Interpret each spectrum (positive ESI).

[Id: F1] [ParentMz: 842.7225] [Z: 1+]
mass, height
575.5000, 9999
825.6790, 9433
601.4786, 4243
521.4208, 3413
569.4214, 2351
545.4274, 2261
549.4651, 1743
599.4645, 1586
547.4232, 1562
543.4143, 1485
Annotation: Assigned ions: 599.4645 C38H63O5+, 521.4208 C32H57O5+. Ion formula probably C53H96NO6+. Retention 26.5 min.

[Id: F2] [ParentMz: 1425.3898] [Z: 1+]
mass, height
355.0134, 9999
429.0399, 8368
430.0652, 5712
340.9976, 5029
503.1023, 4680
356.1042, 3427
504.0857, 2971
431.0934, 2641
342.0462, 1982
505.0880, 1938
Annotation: Reads as siloxane background ion. A better scan would help confirm this. Confidence 0.93. Retention 26.6 min.

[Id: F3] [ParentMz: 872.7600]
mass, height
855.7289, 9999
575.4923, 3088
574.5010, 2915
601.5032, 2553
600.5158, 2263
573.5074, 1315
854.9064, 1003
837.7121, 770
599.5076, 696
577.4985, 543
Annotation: Ion formula probably C55H100NO6+. What was isolated is the M+2 isotope of that ion. Confidence 0.75. Retention 26.7 min.

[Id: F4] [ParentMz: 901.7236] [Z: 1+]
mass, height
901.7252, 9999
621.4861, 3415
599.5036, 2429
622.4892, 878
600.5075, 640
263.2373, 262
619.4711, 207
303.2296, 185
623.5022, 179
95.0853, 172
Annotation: Fragment formulas: 599.5036 C39H67O4+, 303.2296 C18H32NaO2+, 263.2373 C18H31O+, 95.0853 C7H11+. Ion formula probably C57H98NaO6+. Retention 26.8 min.

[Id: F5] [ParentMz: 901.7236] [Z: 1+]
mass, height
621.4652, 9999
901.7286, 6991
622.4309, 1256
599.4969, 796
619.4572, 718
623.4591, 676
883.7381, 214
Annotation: Composition C57H98NaO6+; not identified further. A better scan would help confirm this. Much of the strong signal is not assigned to this ion. Retention 26.8 min.

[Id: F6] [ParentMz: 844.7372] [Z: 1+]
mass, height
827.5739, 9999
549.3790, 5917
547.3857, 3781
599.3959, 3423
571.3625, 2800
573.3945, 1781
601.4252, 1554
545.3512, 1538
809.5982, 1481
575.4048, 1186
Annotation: Ion formula probably C53H98NO6+. Much of the strong signal is not assigned to this ion. Retention 26.8 min.

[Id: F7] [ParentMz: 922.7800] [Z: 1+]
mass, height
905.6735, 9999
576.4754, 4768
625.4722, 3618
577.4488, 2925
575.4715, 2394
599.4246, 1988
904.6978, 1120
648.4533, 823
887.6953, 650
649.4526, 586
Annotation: Ion formula probably C59H104NO6+. A better scan would help confirm this. Confidence 0.80. Retention 26.8 min.

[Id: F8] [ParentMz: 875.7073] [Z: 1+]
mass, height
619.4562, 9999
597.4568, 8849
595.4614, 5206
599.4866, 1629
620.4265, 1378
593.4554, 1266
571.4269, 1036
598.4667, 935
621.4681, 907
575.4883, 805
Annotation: Composition C55H96NaO6+; not identified further. A better scan would help confirm this. Retention 26.9 min.

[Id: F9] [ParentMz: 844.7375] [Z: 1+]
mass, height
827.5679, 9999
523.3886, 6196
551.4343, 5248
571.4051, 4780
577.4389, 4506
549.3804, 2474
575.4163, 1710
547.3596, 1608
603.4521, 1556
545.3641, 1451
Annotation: Ion formula probably C53H98NO6+. Much of the strong signal is not assigned to this ion. Retention 27.0 min.

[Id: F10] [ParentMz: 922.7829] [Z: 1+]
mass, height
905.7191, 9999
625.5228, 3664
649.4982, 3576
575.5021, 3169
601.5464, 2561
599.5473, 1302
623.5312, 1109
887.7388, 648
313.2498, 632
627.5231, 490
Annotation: Composition C59H104NO6+; not identified further. Much of the strong signal is not assigned to this ion. Retention 27.0 min.

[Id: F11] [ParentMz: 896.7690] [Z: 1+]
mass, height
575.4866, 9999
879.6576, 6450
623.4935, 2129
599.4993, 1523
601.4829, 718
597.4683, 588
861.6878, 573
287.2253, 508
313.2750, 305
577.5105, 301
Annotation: Composition C57H102NO6+; not identified further. Retention 27.0 min.

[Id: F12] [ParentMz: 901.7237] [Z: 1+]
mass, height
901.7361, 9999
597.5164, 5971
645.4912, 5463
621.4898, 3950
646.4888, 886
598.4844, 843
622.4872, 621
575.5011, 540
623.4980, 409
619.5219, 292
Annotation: Ion formula probably C57H98NaO6+. Retention 27.1 min.

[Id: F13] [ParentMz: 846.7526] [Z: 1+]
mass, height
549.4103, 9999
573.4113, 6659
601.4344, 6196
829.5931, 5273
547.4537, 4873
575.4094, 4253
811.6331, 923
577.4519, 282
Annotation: Composition C53H100NO6+; not identified further. A better scan would help confirm this. Much of the strong signal is not assigned to this ion. Retention 27.1 min.

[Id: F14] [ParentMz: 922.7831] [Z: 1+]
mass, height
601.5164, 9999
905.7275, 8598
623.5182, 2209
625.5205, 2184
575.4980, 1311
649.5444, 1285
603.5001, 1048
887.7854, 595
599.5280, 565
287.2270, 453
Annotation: Composition C59H104NO6+; not identified further. Retention 27.1 min.

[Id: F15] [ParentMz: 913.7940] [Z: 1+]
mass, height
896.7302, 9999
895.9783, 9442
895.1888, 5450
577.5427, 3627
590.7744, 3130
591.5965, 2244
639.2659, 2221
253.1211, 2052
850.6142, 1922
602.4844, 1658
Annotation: Ion formula probably C57H105N2O6+. Another ion of the same compound would help confirm this. Retention 27.2 min.

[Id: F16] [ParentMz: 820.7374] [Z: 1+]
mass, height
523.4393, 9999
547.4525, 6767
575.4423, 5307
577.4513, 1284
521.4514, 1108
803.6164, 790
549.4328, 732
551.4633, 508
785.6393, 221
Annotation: Composition C51H98NO6+; not identified further. A better scan would help confirm this. Much of the strong signal is not assigned to this ion. Retention 27.2 min.

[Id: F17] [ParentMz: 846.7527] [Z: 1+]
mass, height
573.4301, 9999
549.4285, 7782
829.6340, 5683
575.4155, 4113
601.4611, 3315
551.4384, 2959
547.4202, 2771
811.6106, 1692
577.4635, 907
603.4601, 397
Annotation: Composition C53H100NO6+; not identified further. A better scan would help confirm this. Much of the strong signal is not assigned to this ion. Retention 27.2 min.

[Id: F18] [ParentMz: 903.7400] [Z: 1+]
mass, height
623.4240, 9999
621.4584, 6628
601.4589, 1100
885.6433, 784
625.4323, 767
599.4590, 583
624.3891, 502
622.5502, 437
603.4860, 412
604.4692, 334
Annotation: Composition C57H100NaO6+; not identified further. Another ion of the same compound would help confirm this. Retention 27.2 min.

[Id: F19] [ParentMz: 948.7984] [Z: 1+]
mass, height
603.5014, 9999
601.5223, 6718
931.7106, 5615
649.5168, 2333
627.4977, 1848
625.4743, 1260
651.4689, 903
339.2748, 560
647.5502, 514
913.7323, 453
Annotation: Composition C61H106NO6+; not identified further. Class: Glycerolipids. A better scan would help confirm this. Confidence 0.97. Retention 27.3 min.

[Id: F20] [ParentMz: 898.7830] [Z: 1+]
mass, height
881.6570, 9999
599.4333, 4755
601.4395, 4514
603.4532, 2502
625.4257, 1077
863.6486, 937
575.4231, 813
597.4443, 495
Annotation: Ion formula probably C57H104NO6+. Much of the strong signal is not assigned to this ion. Retention 27.3 min.

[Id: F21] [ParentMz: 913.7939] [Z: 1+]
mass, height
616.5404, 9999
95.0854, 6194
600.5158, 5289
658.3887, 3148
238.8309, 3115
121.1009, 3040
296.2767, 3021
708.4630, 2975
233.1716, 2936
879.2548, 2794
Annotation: Ion formula probably C57H105N2O6+. Another ion of the same compound would help confirm this. Retention 27.3 min.

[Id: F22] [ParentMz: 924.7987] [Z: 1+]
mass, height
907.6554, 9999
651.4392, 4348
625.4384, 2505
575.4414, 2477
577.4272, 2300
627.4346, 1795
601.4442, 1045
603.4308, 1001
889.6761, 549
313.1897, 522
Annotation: Ion formula probably C59H106NO6+. Much of the strong signal is not assigned to this ion. Retention 27.4 min.

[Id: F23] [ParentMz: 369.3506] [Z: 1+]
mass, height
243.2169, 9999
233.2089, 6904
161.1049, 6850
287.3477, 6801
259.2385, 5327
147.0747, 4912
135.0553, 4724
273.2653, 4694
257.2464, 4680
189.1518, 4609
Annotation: Ion formula probably C27H45+. A better scan would help confirm this. Much of the strong signal is not assigned to this ion. Retention 27.5 min.

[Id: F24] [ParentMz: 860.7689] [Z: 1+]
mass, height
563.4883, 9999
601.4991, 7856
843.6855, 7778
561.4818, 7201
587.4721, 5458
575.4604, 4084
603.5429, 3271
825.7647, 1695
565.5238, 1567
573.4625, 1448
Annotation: Composition C54H102NO6+; not identified further. Much of the strong signal is not assigned to this ion. Retention 27.5 min.

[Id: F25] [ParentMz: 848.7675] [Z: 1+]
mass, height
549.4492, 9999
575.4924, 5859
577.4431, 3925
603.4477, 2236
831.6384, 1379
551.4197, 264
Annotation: Ion formula probably C53H102NO6+. Class: Glycerolipids. Confidence 0.86. Retention 27.5 min.

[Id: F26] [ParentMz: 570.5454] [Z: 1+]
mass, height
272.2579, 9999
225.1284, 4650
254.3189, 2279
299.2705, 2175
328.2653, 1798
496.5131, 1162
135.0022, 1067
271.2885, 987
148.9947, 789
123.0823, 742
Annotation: Ion formula probably C35H72NO4+. Retention 27.5 min.

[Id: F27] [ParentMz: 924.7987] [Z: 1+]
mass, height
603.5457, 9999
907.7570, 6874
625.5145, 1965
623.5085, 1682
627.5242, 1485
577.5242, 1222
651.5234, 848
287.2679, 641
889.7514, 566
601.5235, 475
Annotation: Ion formula probably C59H106NO6+. Retention 27.6 min.

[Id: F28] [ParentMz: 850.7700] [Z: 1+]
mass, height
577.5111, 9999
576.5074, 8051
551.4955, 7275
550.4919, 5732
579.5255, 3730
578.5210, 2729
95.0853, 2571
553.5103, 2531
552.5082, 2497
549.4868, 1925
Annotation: Small ions: 95.0853 C7H11+. No formula scored well. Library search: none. Retention 27.6 min.

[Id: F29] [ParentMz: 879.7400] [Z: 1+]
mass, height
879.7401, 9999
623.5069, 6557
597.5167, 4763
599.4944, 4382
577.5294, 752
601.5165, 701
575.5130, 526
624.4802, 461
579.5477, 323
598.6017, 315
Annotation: Composition C55H100NaO6+; not identified further. A better scan would help confirm this. Retention 27.6 min.

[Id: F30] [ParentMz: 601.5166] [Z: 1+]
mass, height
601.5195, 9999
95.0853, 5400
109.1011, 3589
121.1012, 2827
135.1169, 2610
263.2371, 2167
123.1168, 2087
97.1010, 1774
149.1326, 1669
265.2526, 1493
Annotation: Fragment formulas: 263.2371 C18H31O+, 135.1169 C10H15+, 123.1168 C9H15+, 121.1012 C9H13+, 109.1011 C8H13+, 95.0853 C7H11+. Ion C39H69O4+, likely [M+H-H2O]+ of C39H70O5; structure open. Confidence 0.85. Retention 27.6 min.

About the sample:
Source: Homo sapiens
Acquired on: LTQ Velos ETD
Run details: material: blood plasma; method: LC-MS/MS lipidomics, positive mode; clinical group: undiagnosed disease network participant (proband or relative)
Study: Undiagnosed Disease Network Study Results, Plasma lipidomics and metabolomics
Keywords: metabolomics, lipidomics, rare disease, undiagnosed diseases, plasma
